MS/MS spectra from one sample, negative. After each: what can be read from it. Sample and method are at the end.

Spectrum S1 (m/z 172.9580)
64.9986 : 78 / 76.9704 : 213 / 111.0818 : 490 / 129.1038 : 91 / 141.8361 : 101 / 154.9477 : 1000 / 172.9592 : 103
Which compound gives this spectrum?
Reads as inorganic or metal-containing ion. (p = 0.80) The spectrum may be mixed. Observed at 7.9 min. Collision energy 77.

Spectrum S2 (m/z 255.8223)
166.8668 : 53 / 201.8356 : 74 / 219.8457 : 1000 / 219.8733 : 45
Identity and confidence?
Reads as inorganic or metal-containing ion. (p = 0.65). Observed at 8.0 min. Collision energy 77.

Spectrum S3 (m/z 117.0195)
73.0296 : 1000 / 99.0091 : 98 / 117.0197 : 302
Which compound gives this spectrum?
Likely Succinic acid, O=C(O)CCC(=O)O (C4H6O4, [M-H]-). (p = 0.78). Observed at 8.0 min. Collision energy 77.
Peak assignments: 73.0296 = C3H5O2- loss of CO2 | 99.0091 = C4H3O3- loss of H2O | 117.0197 = precursor
Possible structures for C4H6O4 [M-H]- (probability): Succinic acid, O=C(O)CCC(=O)O (0.78) | none of these (0.22)

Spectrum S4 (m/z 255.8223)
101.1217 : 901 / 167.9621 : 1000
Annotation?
Reads as inorganic or metal-containing ion. This scan alone may not settle the call. (p = 0.78). Observed at 8.0 min. Collision energy 77.

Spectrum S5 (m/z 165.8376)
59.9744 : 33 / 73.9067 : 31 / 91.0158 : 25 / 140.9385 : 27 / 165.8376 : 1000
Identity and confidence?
Reads as inorganic or metal-containing ion. (p = 0.65). Observed at 8.0 min. Collision energy 77.

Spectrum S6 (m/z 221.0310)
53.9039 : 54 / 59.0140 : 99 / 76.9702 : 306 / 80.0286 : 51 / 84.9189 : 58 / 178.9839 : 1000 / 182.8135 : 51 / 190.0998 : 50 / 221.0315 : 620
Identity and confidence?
Reads as inorganic or metal-containing ion. (p = 0.80). Observed at 8.1 min. Collision energy 77.

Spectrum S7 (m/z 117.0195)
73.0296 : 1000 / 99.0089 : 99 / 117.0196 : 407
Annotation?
[M-H]- of C4H6O4; best candidate, uncertain: Succinic acid, O=C(O)CCC(=O)O. (p = 0.50). Observed at 7.9 min. Collision energy 77.
Peak assignments: 73.0296 = C3H5O2- loss of CO2 | 99.0089 = C4H3O3- loss of H2O | 117.0196 = precursor
Possible structures for C4H6O4 [M-H]- (probability): Succinic acid, O=C(O)CCC(=O)O (0.50) | none of these (0.50)

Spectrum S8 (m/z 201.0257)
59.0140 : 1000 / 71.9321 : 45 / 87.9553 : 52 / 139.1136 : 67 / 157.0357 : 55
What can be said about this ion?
Candidate ion formulas, none certain: C5H13O4S2- 0.11. Observed at 7.9 min. Collision energy 77.

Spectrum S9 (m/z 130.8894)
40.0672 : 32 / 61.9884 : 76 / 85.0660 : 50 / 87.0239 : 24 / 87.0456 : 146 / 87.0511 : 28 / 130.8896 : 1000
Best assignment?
No confident match or formula. Observed at 8.0 min. Collision energy 77.

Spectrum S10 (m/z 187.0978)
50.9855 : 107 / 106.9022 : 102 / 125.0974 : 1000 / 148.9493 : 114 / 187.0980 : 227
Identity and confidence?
Likely formula C9H16O4 ([M-H]-, ion C9H15O4-). (p = 0.84). Observed at 7.9 min. Collision energy 77.
Peak assignments: 125.0974 = C8H13O- loss of CH2O3 | 187.0980 = precursor
Possible structures for C9H16O4 [M-H]- (probability): Azelaic acid, O=C(O)CCCCCCCC(=O)O (0.48) | none of these (0.52)

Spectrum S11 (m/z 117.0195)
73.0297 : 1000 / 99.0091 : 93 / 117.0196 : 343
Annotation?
Tentatively Succinic acid, O=C(O)CCC(=O)O or a related isomer (C4H6O4, [M-H]-). (p = 0.62). Observed at 8.0 min. Collision energy 77.
Peak assignments: 73.0297 = C3H5O2- loss of CO2 | 99.0091 = C4H3O3- loss of H2O | 117.0196 = precursor
Possible structures for C4H6O4 [M-H]- (probability): Succinic acid, O=C(O)CCC(=O)O (0.47) | none of these (0.53)

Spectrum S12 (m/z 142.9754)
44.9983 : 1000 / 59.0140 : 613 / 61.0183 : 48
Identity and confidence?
Likely salt cluster ion: C3H4O4K-. (p = 0.97). Observed at 8.0 min. Collision energy 77.

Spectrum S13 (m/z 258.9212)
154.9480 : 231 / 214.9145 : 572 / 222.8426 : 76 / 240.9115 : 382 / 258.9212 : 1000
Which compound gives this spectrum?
Reads as inorganic or metal-containing ion. (p = 0.80). Observed at 7.9 min. Collision energy 77.

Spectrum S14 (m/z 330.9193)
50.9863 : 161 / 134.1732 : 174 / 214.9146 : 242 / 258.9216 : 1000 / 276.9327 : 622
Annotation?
Reads as inorganic or metal-containing ion. (p = 0.80). Observed at 7.9 min. Collision energy 77.

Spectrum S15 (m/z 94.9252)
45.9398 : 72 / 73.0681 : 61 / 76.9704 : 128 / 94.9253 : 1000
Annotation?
Reads as inorganic or metal-containing ion. This scan alone may not settle the call. (p = 0.78). Observed at 7.9 min. Collision energy 77.

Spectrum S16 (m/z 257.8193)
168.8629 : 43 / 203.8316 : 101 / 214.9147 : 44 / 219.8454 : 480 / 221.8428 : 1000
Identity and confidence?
Reads as inorganic or metal-containing ion. (p = 0.80). Observed at 8.0 min. Collision energy 77.

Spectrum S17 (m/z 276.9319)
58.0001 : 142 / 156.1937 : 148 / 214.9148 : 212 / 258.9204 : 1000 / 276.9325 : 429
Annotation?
Reads as inorganic or metal-containing ion. (p = 0.65). Observed at 7.9 min. Collision energy 77.

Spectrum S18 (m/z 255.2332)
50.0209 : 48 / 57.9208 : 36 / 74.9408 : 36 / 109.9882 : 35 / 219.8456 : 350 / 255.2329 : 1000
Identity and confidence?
Ion formula C16H31O2-; adduct and structure open. Observed at 8.0 min. Collision energy 77.

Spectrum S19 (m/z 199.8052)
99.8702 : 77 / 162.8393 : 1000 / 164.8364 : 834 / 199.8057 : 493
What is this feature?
Reads as inorganic or metal-containing ion. This scan alone may not settle the call. (p = 0.78). Observed at 7.9 min. Collision energy 77.

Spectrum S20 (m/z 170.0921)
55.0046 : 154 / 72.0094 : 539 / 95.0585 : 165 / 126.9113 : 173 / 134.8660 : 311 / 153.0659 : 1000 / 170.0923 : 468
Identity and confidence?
Neutral losses: NH3 to 153.0659. Observed at 7.9 min. Collision energy 77.

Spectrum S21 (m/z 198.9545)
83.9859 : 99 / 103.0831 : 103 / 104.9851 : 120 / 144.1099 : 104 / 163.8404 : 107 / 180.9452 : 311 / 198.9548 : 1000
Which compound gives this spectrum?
Reads as inorganic or metal-containing ion. (p = 0.65). Observed at 7.9 min. Collision energy 77.

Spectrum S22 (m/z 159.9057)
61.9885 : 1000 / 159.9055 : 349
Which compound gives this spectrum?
Reads as inorganic or metal-containing ion. This scan alone may not settle the call. (p = 0.77). Observed at 8.0 min. Collision energy 77.

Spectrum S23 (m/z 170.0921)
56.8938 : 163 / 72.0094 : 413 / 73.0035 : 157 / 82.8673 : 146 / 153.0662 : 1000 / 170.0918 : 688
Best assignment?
Neutral losses: NH3 to 153.0662. Observed at 8.1 min. Collision energy 77.

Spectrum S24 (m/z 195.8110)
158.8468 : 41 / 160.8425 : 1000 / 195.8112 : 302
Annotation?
Reads as inorganic or metal-containing ion. (p = 0.80). Observed at 8.0 min. Collision energy 77.

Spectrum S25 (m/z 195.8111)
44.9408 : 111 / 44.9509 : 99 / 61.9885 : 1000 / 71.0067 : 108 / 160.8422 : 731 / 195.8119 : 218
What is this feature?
Reads as inorganic or metal-containing ion. This scan alone may not settle the call. (p = 0.78). Observed at 8.0 min. Collision energy 77.

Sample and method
Species: Escherichia coli
Mass spectrometer: Thermo Orbitrap Exploris 240
Sample metadata: time: 4 h; dose: 4x MIC; material: bacterial cell pellet; strain: clinical isolate
Data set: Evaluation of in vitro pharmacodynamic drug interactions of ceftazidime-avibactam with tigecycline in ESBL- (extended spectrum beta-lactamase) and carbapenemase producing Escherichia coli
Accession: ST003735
